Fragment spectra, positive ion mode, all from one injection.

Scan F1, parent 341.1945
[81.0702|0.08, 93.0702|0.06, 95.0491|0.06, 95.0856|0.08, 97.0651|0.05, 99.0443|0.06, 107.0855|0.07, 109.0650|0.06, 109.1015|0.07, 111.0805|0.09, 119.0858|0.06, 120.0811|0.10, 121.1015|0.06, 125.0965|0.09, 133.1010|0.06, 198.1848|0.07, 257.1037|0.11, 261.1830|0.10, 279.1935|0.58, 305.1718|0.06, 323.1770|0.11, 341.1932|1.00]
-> Small ions: 125.0965 C8H13O+, 120.0811 C8H10N+, 119.0858 C9H11+, 111.0805 C7H11O+, 109.1015 C8H13+, 109.0650 C7H9O+, 107.0855 C8H11+, 99.0443 C5H7O2+, 97.0651 C6H9O+, 95.0856 C7H11+, 95.0491 C6H7O+, 93.0702 C7H9+, 81.0702 C6H9+. Often a marker: 120.0811 (phenylalanine immonium); isomers are possible. Retention 3.5 min.

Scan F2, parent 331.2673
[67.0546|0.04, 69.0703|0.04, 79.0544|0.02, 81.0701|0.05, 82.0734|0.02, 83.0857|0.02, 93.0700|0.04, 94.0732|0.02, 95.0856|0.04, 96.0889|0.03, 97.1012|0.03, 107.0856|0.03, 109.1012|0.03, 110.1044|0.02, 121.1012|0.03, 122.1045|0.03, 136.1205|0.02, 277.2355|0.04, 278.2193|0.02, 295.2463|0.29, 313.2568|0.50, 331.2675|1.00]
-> Neutral losses: H2O to 313.2568, 2 H2O to 295.2463. Ranked ion formulas (unconfirmed): C19H39O2S+ 0.58. If right, neutral C19H38O2S, [M+H]+. Assuming C19H39O2S+: main product ions: 313.2568 C19H37OS+, 295.2463 C19H35S+, 109.1012 C8H13+, 107.0856 C8H11+, 97.1012 C7H13+, 95.0856 C7H11+, 93.0700 C7H9+, 81.0701 C6H9+, 79.0544 C6H7+, 69.0703 C5H9+, 67.0546 C5H7+. Retention 3.6 min.

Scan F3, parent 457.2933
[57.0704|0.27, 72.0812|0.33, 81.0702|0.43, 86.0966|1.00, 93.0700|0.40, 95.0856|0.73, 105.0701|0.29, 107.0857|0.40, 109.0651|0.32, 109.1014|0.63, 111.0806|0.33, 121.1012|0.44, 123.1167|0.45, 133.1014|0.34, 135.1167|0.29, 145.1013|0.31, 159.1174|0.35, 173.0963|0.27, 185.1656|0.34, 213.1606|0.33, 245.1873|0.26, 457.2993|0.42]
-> Small ions: 111.0806 C7H11O+, 109.1014 C8H13+, 109.0651 C7H9O+, 107.0857 C8H11+, 105.0701 C8H9+, 95.0856 C7H11+, 93.0700 C7H9+, 86.0966 C5H12N+, 81.0702 C6H9+, 72.0812 C4H10N+, 57.0704 C4H9+. Often a marker: 86.0966 (leucine or isoleucine immonium); isomers are possible. Retention 3.6 min.

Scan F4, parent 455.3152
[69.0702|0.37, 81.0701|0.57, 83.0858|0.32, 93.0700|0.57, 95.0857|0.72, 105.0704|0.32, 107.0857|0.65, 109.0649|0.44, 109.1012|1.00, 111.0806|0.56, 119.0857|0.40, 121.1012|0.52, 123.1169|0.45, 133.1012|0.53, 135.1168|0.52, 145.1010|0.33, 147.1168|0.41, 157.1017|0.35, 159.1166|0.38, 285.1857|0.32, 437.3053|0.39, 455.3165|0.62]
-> Neutral losses: H2O to 437.3053. Small ions: 157.1017 C12H13+, 119.0857 C9H11+, 111.0806 C7H11O+, 109.1012 C8H13+, 109.0649 C7H9O+, 107.0857 C8H11+, 105.0704 C8H9+, 95.0857 C7H11+, 93.0700 C7H9+, 83.0858 C6H11+, 81.0701 C6H9+, 69.0702 C5H9+. Retention 3.6 min.

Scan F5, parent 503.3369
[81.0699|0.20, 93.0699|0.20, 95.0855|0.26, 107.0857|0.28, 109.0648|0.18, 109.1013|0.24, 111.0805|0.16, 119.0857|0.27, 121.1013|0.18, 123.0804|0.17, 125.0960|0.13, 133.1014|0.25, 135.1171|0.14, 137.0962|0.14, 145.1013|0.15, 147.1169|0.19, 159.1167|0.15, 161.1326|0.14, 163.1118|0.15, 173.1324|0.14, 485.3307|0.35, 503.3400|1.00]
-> Small ions: 173.1324 C13H17+, 163.1118 C11H15O+, 137.0962 C9H13O+, 125.0960 C8H13O+, 123.0804 C8H11O+, 119.0857 C9H11+, 111.0805 C7H11O+, 109.1013 C8H13+, 109.0648 C7H9O+, 107.0857 C8H11+, 95.0855 C7H11+, 93.0699 C7H9+, 81.0699 C6H9+. Retention 3.6 min.

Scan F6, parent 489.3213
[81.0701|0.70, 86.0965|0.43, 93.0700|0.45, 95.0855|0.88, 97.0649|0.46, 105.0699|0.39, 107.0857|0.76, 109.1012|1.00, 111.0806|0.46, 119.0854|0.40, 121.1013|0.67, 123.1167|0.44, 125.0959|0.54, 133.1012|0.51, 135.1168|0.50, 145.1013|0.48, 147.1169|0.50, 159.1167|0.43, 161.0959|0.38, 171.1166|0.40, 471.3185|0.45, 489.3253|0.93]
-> Small ions: 171.1166 C13H15+, 125.0959 C8H13O+, 119.0854 C9H11+, 111.0806 C7H11O+, 109.1012 C8H13+, 107.0857 C8H11+, 105.0699 C8H9+, 97.0649 C6H9O+, 95.0855 C7H11+, 93.0700 C7H9+, 86.0965 C5H12N+, 81.0701 C6H9+. Often a marker: 86.0965 (leucine or isoleucine immonium); isomers are possible. Retention 3.6 min.

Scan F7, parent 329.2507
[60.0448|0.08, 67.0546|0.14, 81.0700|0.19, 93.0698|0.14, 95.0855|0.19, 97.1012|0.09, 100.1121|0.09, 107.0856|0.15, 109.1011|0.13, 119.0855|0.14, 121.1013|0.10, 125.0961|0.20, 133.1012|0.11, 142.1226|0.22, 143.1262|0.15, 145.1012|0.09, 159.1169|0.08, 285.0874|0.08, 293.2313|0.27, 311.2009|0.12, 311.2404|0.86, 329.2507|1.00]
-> Ion formula probably C18H34NO4+. What was isolated is the M+1 isotope of that ion. Estimated probability 0.68. Retention 3.7 min.

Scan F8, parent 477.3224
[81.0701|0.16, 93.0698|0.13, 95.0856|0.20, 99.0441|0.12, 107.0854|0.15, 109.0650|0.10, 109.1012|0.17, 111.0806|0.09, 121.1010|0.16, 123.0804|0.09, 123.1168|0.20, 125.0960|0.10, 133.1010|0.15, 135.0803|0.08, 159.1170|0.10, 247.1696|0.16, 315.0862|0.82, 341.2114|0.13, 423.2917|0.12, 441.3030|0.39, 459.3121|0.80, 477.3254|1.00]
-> Neutral losses: H2O to 459.3121, 3 H2O to 423.2917. Small ions: 135.0803 C9H11O+, 125.0960 C8H13O+, 123.0804 C8H11O+, 111.0806 C7H11O+, 109.1012 C8H13+, 109.0650 C7H9O+, 107.0854 C8H11+, 99.0441 C5H7O2+, 95.0856 C7H11+, 93.0698 C7H9+, 81.0701 C6H9+. Retention 3.7 min.

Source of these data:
Source given for the study: environmental samples
MS platform: Q Exactive
Sample: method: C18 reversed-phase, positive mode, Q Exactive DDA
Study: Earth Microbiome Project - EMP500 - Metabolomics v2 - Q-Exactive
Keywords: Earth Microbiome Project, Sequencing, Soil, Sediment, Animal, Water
